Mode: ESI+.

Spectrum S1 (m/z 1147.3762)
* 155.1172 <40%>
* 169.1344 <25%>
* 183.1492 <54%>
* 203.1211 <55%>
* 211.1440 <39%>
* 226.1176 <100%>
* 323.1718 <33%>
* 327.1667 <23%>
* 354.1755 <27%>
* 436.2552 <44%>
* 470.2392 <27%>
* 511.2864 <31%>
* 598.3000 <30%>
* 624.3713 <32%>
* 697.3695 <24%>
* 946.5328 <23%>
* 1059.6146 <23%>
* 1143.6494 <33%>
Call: Low-mass fragments fit 169.1344 C9H17N2O+. Elutes at 5.1 min.

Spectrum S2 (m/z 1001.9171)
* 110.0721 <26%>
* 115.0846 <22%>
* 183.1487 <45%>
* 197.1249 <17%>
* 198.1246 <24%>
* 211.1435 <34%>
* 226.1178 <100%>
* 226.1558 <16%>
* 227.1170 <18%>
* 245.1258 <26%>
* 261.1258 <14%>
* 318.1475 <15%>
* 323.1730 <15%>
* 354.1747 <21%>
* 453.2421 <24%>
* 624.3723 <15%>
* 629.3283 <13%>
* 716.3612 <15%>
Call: No annotation. Elutes at 5.1 min.

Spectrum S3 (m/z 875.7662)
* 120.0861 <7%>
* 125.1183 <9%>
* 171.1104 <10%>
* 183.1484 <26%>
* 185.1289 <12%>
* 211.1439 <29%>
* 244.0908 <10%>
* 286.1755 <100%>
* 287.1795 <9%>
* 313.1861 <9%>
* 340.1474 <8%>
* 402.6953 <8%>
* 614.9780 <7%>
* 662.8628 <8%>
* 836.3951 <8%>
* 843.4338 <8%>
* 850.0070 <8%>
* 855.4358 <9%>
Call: Best ion formula, uncertain: C50H103N2O9+. Elutes at 3.7 min.

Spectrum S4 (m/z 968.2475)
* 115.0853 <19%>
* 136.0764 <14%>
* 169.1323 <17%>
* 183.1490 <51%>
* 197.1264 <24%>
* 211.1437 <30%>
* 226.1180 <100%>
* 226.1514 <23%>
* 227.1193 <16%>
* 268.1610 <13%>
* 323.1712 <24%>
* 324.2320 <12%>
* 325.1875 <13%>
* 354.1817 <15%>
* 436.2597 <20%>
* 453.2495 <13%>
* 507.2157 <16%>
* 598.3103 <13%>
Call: Low-mass fragments fit 136.0764 C8H10NO+. Elutes at 5.1 min.

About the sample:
Source: Homo sapiens
Acquired on: maXis
Run details: clinical group: healthy; material: breast milk; method: positive ESI, C18 RP-UPLC, maXis Impact, 5 uL injection; extract: methanol-water (4:1)
